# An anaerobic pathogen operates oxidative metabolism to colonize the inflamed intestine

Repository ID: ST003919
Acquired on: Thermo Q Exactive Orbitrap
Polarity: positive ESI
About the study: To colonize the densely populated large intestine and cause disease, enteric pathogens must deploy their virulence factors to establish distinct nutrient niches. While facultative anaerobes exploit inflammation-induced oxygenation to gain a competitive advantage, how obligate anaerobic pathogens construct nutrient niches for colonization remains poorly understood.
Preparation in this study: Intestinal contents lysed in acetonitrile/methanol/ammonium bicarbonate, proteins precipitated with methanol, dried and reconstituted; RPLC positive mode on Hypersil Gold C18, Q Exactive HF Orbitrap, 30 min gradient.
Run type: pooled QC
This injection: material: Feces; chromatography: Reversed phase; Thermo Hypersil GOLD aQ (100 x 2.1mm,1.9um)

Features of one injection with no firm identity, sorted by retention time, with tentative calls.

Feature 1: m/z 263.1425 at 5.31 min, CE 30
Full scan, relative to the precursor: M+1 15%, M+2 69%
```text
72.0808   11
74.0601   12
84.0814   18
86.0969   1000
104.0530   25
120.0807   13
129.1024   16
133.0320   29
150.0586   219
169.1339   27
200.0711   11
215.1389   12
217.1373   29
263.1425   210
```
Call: Best ion formula, uncertain: C11H23N2O3S+. This spectrum alone may not be enough to confirm it.
Candidates for C11H22N2O3S [M+H]+, with the chance of each: Leu-met, CSCCC(NC(=O)C(N)CC(C)C)C(=O)O (12%) | H-Ile-Met-OH, CCC(C)C(N)C(=O)NC(CCSC)C(=O)O (4%) | other (84%)
Assigned peaks: 86.0969 = C5H12N+ | 150.0586 = C5H12NO2S+ | 263.1425 = precursor

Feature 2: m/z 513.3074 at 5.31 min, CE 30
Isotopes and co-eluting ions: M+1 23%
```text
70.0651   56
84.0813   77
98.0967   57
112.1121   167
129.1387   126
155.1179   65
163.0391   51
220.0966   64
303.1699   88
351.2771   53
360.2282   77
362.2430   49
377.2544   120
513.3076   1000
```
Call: C28H41N4O5+; most likely C28H40N4O5 as [M+H]+. No structure assigned.
Assigned peaks: 70.0651 = C4H8N+ | 84.0813 = C5H10N+ | 98.0967 = C6H12N+ | 112.1121 = C7H14N+ | 129.1387 = C7H17N2+ | 155.1179 = C8H15N2O+ | 163.0391 = C9H7O3+ | 220.0966 = C12H14NO3+ | 303.1699 = C17H23N2O3+ | 351.2771 = C21H37NO3+• | 360.2282 = C20H30N3O3+ | 362.2430 = C20H32N3O3+ | 377.2544 = C20H33N4O3+ | 513.3076 = precursor

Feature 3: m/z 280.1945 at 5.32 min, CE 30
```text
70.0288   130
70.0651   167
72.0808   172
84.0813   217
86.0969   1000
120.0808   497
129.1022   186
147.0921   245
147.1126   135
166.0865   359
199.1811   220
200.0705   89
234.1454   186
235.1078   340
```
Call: Low-mass fragments fit 86.0969 C5H12N+, 72.0808 C4H10N+, 70.0651 C4H8N+, 70.0288 C3H4NO+. Often a marker: 86.0969 (leucine or isoleucine immonium), 70.0651 (proline immonium); isomers are possible. No confident formula. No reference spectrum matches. The spectrum may be mixed.

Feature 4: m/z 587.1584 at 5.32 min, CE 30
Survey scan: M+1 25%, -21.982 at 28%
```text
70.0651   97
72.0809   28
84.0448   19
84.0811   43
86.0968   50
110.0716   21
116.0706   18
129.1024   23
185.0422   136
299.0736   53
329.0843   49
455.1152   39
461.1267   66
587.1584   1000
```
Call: Neutral losses: C5H8O4 to 455.1152. Low-mass fragments fit 129.1024 C6H13N2O+, 116.0706 C5H10NO2+, 110.0716 C5H8N3+, 86.0968 C5H12N+, 84.0811 C5H10N+, 84.0448 C4H6NO+, 72.0809 C4H10N+, 70.0651 C4H8N+. Often a marker: 110.0716 (histidine immonium), 86.0968 (leucine or isoleucine immonium), 84.0811 (lysine or pipecolate immonium); isomers are possible. No confident formula. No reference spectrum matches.

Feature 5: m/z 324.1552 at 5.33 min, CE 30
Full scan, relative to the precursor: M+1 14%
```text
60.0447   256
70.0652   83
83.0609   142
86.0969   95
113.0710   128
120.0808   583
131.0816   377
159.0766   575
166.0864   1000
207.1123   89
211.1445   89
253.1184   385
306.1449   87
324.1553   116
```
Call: Likely Ala-Ser-Phe, CC(N)C(=O)NC(CO)C(=O)NC(Cc1ccccc1)C(=O)O or a close isomer (C15H21N3O5, [M+H]+). Likely class: Polypeptides.
Candidates for C15H21N3O5 [M+H]+, with the chance of each: Ala-Ser-Phe, CC(N)C(=O)NC(CO)C(=O)NC(Cc1ccccc1)C(=O)O (77%) | other (23%)
Assigned peaks: 60.0447 = C2H6NO+ | 70.0652 = C4H8N+ | 83.0609 = C4H7N2+ | 86.0969 = C5H12N+ | 113.0710 = C5H9N2O+ | 120.0808 = C8H10N+ | 131.0816 = C5H11N2O2+ | 159.0766 = C6H11N2O3+ | 166.0864 = C9H12NO2+ | 207.1123 = C11H15N2O2+ | 211.1445 = C11H19N2O2+ | 253.1184 = C12H17N2O4+ (loss of C3H5NO) | 306.1449 = C15H20N3O4+ (loss of H2O) | 324.1553 = precursor

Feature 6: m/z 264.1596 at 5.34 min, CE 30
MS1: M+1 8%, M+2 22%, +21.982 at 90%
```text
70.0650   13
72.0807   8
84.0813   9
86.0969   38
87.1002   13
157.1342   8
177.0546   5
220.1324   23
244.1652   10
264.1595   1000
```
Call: Best ion formula, uncertain: C15H22NO3+.
Assigned peaks: 70.0650 = C4H8N+ | 72.0807 = C4H10N+ | 84.0813 = C5H10N+ | 86.0969 = C5H12N+ | 177.0546 = C10H9O3+ (loss of C5H13N) | 220.1324 = C13H18NO2+ (loss of C2H4O) | 264.1595 = precursor

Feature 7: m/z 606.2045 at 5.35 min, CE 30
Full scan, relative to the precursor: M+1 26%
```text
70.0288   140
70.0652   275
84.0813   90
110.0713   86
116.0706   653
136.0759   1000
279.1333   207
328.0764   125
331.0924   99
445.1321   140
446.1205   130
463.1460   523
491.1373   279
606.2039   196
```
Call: Best ion formula, uncertain: C26H32N5O12+. This ion alone may not settle the call.
Assigned peaks: 70.0288 = C3H4NO+ | 70.0652 = C4H8N+ | 84.0813 = C5H10N+ | 110.0713 = C5H8N3+ | 116.0706 = C5H10NO2+ | 136.0759 = C8H10NO+ | 279.1333 = C14H19N2O4+ | 331.0924 = C16H15N2O6+ | 445.1321 = C17H23N3O11+• | 446.1205 = C20H20N3O9+ | 463.1460 = C20H23N4O9+ | 606.2039 = precursor

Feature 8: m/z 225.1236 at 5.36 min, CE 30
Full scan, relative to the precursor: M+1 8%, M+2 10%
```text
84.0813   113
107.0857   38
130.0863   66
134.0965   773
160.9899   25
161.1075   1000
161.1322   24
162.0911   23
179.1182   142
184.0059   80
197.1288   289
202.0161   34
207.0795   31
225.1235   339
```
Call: Tentatively 2-amino-6-(2-formylpyrrol-1-yl)hexanoic acid, NC(CCCCn1cccc1C=O)C(=O)O (C11H16N2O3, [M+H]+).
Candidates for C11H16N2O3 [M+H]+, with the chance of each: 2-amino-6-(2-formylpyrrol-1-yl)hexanoic acid, NC(CCCCn1cccc1C=O)C(=O)O (52%) | other (48%)
Assigned peaks: 84.0813 = C5H10N+ | 130.0863 = C6H12NO2+ (loss of C5H5NO) | 134.0965 = C9H12N+ (loss of C2H5NO3) | 161.1075 = C10H13N2+ (loss of CH2O2 + H2O) | 179.1182 = C10H15N2O+ (loss of CH2O2) | 197.1288 = C10H17N2O2+ (loss of CO) | 225.1235 = precursor

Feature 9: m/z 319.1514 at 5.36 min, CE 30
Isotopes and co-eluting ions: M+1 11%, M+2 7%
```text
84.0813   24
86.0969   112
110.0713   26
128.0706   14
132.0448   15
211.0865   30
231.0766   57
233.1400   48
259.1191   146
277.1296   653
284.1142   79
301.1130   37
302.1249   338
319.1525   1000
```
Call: Best ion formula, uncertain: C14H19N6O3+. This scan alone may not settle the call.
Assigned peaks: 86.0969 = C5H12N+ | 231.0766 = C12H11N2O3+ (loss of C2H8N4) | 233.1400 = C12H17N4O+ (loss of C2H2N2O2) | 259.1191 = C13H15N4O2+ (loss of CH4N2O) | 277.1296 = C13H17N4O3+ (loss of CH2N2) | 284.1142 = C14H14N5O2+ (loss of H2O + NH3) | 302.1249 = C14H16N5O3+ (loss of NH3) | 319.1525 = precursor

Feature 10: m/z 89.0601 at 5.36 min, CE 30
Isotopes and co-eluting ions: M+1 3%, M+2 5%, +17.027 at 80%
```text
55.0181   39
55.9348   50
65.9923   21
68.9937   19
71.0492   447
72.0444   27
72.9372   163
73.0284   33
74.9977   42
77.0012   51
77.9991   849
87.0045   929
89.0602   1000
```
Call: Neutral losses: H2O to 71.0492. Low-mass fragments fit 71.0492 C4H7O+. No confident formula. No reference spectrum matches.

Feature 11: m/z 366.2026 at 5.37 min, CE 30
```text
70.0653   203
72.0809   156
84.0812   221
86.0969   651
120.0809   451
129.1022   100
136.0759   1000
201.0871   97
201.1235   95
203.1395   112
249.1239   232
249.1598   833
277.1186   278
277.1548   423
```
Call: Tentatively Tyr-Ile-Ala, CCC(C)C(NC(=O)C(N)Cc1ccc(O)cc1)C(=O)NC(C)C(=O)O or a related isomer (C18H27N3O5, [M+H]+). The spectrum may be mixed.
Assigned peaks: 70.0653 = C4H8N+ | 72.0809 = C4H10N+ | 84.0812 = C5H10N+ | 86.0969 = C5H12N+ | 120.0809 = C8H10N+ | 129.1022 = C6H13N2O+ | 136.0759 = C8H10NO+ | 201.0871 = C8H13N2O4+ | 201.1235 = C9H17N2O3+ | 203.1395 = C9H19N2O3+ | 249.1239 = C13H17N2O3+ | 249.1598 = C14H21N2O2+ | 277.1186 = C14H17N2O4+ (loss of C4H11NO) | 277.1548 = C15H21N2O3+ (loss of C3H7NO2)

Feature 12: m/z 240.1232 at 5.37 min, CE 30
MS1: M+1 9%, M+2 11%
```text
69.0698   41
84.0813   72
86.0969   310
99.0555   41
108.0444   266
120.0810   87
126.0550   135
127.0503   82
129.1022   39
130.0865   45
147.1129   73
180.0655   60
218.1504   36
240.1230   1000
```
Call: Best ion formula, uncertain: C12H18NO4+.
Assigned peaks: 69.0698 = C5H9+ | 84.0813 = C5H10N+ | 86.0969 = C5H12N+ | 108.0444 = C6H6NO+ | 120.0810 = C8H10N+ | 126.0550 = C6H8NO2+ | 130.0865 = C6H12NO2+ | 180.0655 = C9H10NO3+ (loss of C3H8O) | 240.1230 = precursor

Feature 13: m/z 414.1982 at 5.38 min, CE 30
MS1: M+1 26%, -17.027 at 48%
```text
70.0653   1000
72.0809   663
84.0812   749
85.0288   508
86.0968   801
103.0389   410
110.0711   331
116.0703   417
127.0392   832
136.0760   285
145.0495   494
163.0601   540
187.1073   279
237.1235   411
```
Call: Best ion formula, uncertain: C17H28N5O7+. This spectrum alone may not be enough to confirm it.
Assigned peaks: 70.0653 = C4H8N+ | 72.0809 = C4H10N+ | 84.0812 = C5H10N+ | 85.0288 = C4H5O2+ | 86.0968 = C5H12N+ | 103.0389 = C4H7O3+ | 110.0711 = C5H8N3+ | 116.0703 = C5H10NO2+ | 127.0392 = C6H7O3+ | 136.0760 = C8H10NO+ | 145.0495 = C6H9O4+ | 163.0601 = C6H11O5+ | 187.1073 = C8H15N2O3+ | 237.1235 = C12H17N2O3+

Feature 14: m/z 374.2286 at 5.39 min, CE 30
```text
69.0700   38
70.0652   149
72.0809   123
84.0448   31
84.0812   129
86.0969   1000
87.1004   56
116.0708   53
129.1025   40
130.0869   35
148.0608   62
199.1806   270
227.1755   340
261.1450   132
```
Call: Tentatively Ile-Ile-Glu, CCC(C)C(N)C(=O)NC(C(=O)NC(CCC(=O)O)C(=O)O)C(C)CC or a related isomer (C17H31N3O6, [M+H]+).
Candidates for C17H31N3O6 [M+H]+, with the chance of each: Ile-Ile-Glu, CCC(C)C(N)C(=O)NC(C(=O)NC(CCC(=O)O)C(=O)O)C(C)CC (16%) | Leu-Leu-Glu, CC(C)CC(N)C(=O)NC(CC(C)C)C(=O)NC(CCC(=O)O)C(=O)O (10%) | Ile-Leu-Glu, CCC(C)C(N)C(=O)NC(CC(C)C)C(=O)NC(CCC(=O)O)C(=O)O (7%) | Leu-Ile-Glu, CCC(C)C(NC(=O)C(N)CC(C)C)C(=O)NC(CCC(=O)O)C(=O)O (5%) | other (62%)
Assigned peaks: 70.0652 = C4H8N+ | 72.0809 = C4H10N+ | 84.0812 = C5H10N+ | 86.0969 = C5H12N+ | 116.0708 = C5H10NO2+ | 148.0608 = C5H10NO4+ | 199.1806 = C11H23N2O+ | 227.1755 = C12H23N2O2+ | 261.1450 = C11H21N2O5+

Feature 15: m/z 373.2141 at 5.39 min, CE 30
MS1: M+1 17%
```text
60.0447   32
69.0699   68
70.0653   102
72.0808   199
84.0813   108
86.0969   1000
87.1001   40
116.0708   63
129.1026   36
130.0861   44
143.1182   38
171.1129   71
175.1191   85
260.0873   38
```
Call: Low-mass fragments fit 171.1129 C8H15N2O2+, 116.0708 C5H10NO2+, 86.0969 C5H12N+, 84.0813 C5H10N+, 72.0808 C4H10N+, 70.0653 C4H8N+, 69.0699 C5H9+. Often a marker: 86.0969 (leucine or isoleucine immonium); isomers are possible. No confident formula. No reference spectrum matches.

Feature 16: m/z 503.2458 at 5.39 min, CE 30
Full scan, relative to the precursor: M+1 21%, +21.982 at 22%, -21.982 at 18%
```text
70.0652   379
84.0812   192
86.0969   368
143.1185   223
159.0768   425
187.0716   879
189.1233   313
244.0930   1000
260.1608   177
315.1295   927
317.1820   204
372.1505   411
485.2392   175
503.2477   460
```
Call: C20H35N6O9+; most likely C20H34N6O9 as [M+H]+. No structure assigned.
Assigned peaks: 70.0652 = C4H8N+ | 84.0812 = C5H10N+ | 86.0969 = C5H12N+ | 143.1185 = C7H15N2O+ | 159.0768 = C6H11N2O3+ | 187.0716 = C7H11N2O4+ | 189.1233 = C8H17N2O3+ | 244.0930 = C9H14N3O5+ | 260.1608 = C11H22N3O4+ | 315.1295 = C12H19N4O6+ | 317.1820 = C13H25N4O5+ | 372.1505 = C14H22N5O7+ | 503.2477 = precursor

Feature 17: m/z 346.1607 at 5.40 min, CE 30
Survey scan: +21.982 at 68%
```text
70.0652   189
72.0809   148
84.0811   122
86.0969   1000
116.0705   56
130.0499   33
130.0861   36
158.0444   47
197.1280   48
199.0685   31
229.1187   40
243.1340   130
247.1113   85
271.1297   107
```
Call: Best ion formula, uncertain: C14H24N3O7+.
Assigned peaks: 70.0652 = C4H8N+ | 72.0809 = C4H10N+ | 84.0811 = C5H10N+ | 86.0969 = C5H12N+ | 116.0705 = C5H10NO2+ | 158.0444 = C6H8NO4+ | 197.1280 = C10H17N2O2+ | 243.1340 = C11H19N2O4+ | 271.1297 = C12H19N2O5+ (loss of C2H5NO2)

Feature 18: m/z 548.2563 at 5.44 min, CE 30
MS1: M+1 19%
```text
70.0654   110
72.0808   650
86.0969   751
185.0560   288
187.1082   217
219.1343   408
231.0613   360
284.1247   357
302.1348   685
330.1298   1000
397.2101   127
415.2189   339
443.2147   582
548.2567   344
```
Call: Low-mass fragments fit 86.0969 C5H12N+, 72.0808 C4H10N+, 70.0654 C4H8N+. Often a marker: 86.0969 (leucine or isoleucine immonium); isomers are possible. No confident formula. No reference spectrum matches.

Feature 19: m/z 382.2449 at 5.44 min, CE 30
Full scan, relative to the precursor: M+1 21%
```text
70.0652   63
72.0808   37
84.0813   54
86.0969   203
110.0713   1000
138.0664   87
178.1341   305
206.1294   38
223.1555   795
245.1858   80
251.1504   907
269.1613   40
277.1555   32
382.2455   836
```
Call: Tentatively CCC(C)C(NC(=O)C(NC(=O)C(N)Cc1cnc[nH]1)C(C)CC)C(=O)O or a related isomer (C18H31N5O4, [M+H]+).
Candidates for C18H31N5O4 [M+H]+, with the chance of each: CC(C)CC(NC(=O)C(CC(C)C)NC(=O)C(N)Cc1cnc[nH]1)C(=O)O (16%) | CCC(C)C(NC(=O)C(CC(C)C)NC(=O)C(N)Cc1cnc[nH]1)C(=O)O (8%) | CCC(C)C(NC(=O)C(NC(=O)C(N)Cc1cnc[nH]1)C(C)CC)C(=O)O (8%) | CCC(C)C(NC(=O)C(N)Cc1cnc[nH]1)C(=O)NC(CC(C)C)C(=O)O (6%) | other (62%)
Assigned peaks: 70.0652 = C4H8N+ | 84.0813 = C5H10N+ | 86.0969 = C5H12N+ | 110.0713 = C5H8N3+ | 138.0664 = C6H8N3O+ | 178.1341 = C10H16N3+ | 223.1555 = C11H19N4O+ | 245.1858 = C12H25N2O3+ | 251.1504 = C12H19N4O2+ | 269.1613 = C12H21N4O3+ | 382.2455 = precursor

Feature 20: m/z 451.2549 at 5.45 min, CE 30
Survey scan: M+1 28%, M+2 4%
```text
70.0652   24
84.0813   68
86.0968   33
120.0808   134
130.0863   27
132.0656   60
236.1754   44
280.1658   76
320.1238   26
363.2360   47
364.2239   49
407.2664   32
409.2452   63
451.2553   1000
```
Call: Best ion formula, uncertain: C22H35N4O6+.
Assigned peaks: 70.0652 = C4H8N+ | 84.0813 = C5H10N+ | 86.0968 = C5H12N+ | 120.0808 = C8H10N+ | 130.0863 = C6H12NO2+ | 132.0656 = C5H10NO3+ | 236.1754 = C13H22N3O+ | 280.1658 = C14H22N3O3+ | 320.1238 = C15H18N3O5+ | 364.2239 = C19H30N3O4+ (loss of C3H5NO2) | 407.2664 = C21H35N4O4+ (loss of CO2) | 409.2452 = C20H33N4O5+ (loss of C2H2O) | 451.2553 = precursor

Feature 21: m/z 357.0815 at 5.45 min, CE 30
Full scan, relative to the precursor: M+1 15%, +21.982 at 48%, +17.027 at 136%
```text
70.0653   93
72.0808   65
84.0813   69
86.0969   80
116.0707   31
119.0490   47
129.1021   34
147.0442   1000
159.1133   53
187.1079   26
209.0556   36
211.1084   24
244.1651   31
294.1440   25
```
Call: Best ion formula, uncertain: C15H17O10+. This ion alone may not settle the call.
Assigned peaks: 119.0490 = C8H7O+ | 147.0442 = C9H7O2+

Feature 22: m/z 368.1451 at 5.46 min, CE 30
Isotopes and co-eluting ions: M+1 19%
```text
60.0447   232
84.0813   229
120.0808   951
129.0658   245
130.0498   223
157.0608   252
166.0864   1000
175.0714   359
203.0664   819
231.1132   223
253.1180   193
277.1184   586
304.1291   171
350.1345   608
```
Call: Tentatively Ser-Asp-Phe, NC(CO)C(=O)NC(CC(=O)O)C(=O)NC(Cc1ccccc1)C(=O)O or a related isomer (C16H21N3O7, [M+H]+).
Assigned peaks: 60.0447 = C2H6NO+ | 84.0813 = C5H10N+ | 120.0808 = C8H10N+ | 129.0658 = C5H9N2O2+ | 130.0498 = C5H8NO3+ | 157.0608 = C6H9N2O3+ | 166.0864 = C9H12NO2+ | 175.0714 = C6H11N2O4+ | 203.0664 = C7H11N2O5+ | 231.1132 = C13H15N2O2+ | 253.1180 = C12H17N2O4+ | 277.1184 = C14H17N2O4+ (loss of C2H5NO3) | 304.1291 = C15H18N3O4+ (loss of CH2O2 + H2O) | 350.1345 = C16H20N3O6+ (loss of H2O)

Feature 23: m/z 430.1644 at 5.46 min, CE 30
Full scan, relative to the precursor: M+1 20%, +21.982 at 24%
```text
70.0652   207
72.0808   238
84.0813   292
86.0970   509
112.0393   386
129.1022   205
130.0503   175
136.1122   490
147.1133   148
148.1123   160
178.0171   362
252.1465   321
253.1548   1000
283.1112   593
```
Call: Low-mass fragments fit 148.1123 C10H14N+, 147.1133 C6H15N2O2+, 136.1122 C9H14N+, 130.0503 C5H8NO3+, 129.1022 C6H13N2O+, 112.0393 C5H6NO2+, 86.0970 C5H12N+, 84.0813 C5H10N+, 72.0808 C4H10N+, 70.0652 C4H8N+. Often a marker: 86.0970 (leucine or isoleucine immonium), 84.0813 (lysine or pipecolate immonium), 70.0652 (proline immonium); isomers are possible. Tentative formulas, best first: C18H28N3O7S+ (score 0.48, explains 100%). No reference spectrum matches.

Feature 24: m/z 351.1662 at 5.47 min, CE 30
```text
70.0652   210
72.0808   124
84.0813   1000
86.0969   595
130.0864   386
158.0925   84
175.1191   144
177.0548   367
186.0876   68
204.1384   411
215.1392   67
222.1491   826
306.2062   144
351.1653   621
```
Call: Tentative formulas, best first: C16H23N4O5+ (score 0.95, explains 93%). Top candidate: [M+H]+ of C16H22N4O5. Assuming C16H23N4O5+: fragments: 222.1491 C13H20NO2+, 215.1392 C10H19N2O3+, 204.1384 C13H18NO+, 186.0876 C7H12N3O3+, 177.0548 C10H9O3+, 175.1191 C6H15N4O2+, 158.0925 C6H12N3O2+, 130.0864 C6H12NO2+, 86.0969 C5H12N+, 84.0813 C5H10N+, 72.0808 C4H10N+, 70.0652 C4H8N+. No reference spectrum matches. The spectrum may be mixed.

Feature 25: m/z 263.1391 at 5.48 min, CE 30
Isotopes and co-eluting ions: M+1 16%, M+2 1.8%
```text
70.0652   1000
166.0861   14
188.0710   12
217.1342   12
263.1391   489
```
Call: Tentatively Prolylyphenylalanine, O=C(O)C(Cc1ccccc1)NC(=O)C1CCCN1 or a related isomer (C14H18N2O3, [M+H]+).
Candidates for C14H18N2O3 [M+H]+, with the chance of each: Prolylyphenylalanine, O=C(O)C(Cc1ccccc1)NC(=O)C1CCCN1 (51%) | other (49%)
Assigned peaks: 70.0652 = C4H8N+ | 263.1391 = precursor

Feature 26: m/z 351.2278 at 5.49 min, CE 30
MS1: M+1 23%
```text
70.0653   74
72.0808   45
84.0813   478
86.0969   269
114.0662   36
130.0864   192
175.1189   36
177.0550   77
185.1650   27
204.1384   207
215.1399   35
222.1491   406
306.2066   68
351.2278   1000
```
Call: C19H31N2O4+; most likely C19H30N2O4 as [M+H]+. No structure assigned.
Assigned peaks: 70.0653 = C4H8N+ | 72.0808 = C4H10N+ | 84.0813 = C5H10N+ | 86.0969 = C5H12N+ | 130.0864 = C6H12NO2+ | 177.0550 = C10H9O3+ | 185.1650 = C10H21N2O+ | 204.1384 = C13H18NO+ | 215.1399 = C10H19N2O3+ | 222.1491 = C13H20NO2+ | 306.2066 = C18H28NO3+ (loss of CH3NO) | 351.2278 = precursor

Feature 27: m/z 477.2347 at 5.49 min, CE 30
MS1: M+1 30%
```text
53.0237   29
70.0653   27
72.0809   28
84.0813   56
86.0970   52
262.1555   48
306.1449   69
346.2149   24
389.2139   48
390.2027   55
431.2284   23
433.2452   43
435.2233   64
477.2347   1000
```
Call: Neutral losses: C2H2O to 435.2233, CO2 to 433.2452, CH2O2 to 431.2284. Tentative formulas, best first: C23H33N4O7+ (score 0.57, explains 85%). Top candidate: [M+H]+ of C23H32N4O7. Assuming C23H33N4O7+: assigned ions: 435.2233 C21H31N4O6+, 433.2452 C22H33N4O5+, 431.2284 C22H31N4O5+, 390.2027 C20H28N3O5+, 306.1449 C15H20N3O4+, 262.1555 C14H20N3O2+, 86.0970 C5H12N+, 84.0813 C5H10N+, 72.0809 C4H10N+, 70.0653 C4H8N+. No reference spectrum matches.

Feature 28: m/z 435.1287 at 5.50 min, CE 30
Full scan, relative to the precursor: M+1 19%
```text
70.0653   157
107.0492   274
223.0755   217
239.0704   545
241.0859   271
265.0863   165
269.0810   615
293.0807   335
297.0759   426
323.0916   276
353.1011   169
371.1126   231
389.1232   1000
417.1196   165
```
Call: Neutral losses: H2O to 417.1196, CH2O2 to 389.1232, CH2O2 + H2O to 371.1126. Low-mass fragments fit 107.0492 C7H7O+, 70.0653 C4H8N+. Often a marker: 70.0653 (proline immonium); isomers are possible. No confident formula. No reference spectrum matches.

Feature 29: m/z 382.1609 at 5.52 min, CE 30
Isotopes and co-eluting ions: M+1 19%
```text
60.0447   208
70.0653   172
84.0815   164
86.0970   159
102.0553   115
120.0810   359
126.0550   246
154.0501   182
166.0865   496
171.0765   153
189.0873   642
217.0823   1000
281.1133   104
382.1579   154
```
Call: Tentatively Asp-Thr-Phe, CC(O)C(NC(=O)C(N)CC(=O)O)C(=O)NC(Cc1ccccc1)C(=O)O or a related isomer (C17H23N3O7, [M+H]+).
Candidates for C17H23N3O7 [M+H]+, with the chance of each: Thr-Asp-Phe, CC(O)C(N)C(=O)NC(CC(=O)O)C(=O)NC(Cc1ccccc1)C(=O)O (11%) | Asp-Thr-Phe, CC(O)C(NC(=O)C(N)CC(=O)O)C(=O)NC(Cc1ccccc1)C(=O)O (7%) | Glu-Ser-Phe, NC(CCC(=O)O)C(=O)NC(CO)C(=O)NC(Cc1ccccc1)C(=O)O (3%) | other (79%)
Assigned peaks: 60.0447 = C2H6NO+ | 70.0653 = C4H8N+ | 84.0815 = C5H10N+ | 86.0970 = C5H12N+ | 102.0553 = C4H8NO2+ | 120.0810 = C8H10N+ | 126.0550 = C6H8NO2+ | 154.0501 = C7H8NO3+ | 166.0865 = C9H12NO2+ | 171.0765 = C7H11N2O3+ | 189.0873 = C7H13N2O4+ | 217.0823 = C8H13N2O5+ | 281.1133 = C13H17N2O5+ | 382.1579 = precursor
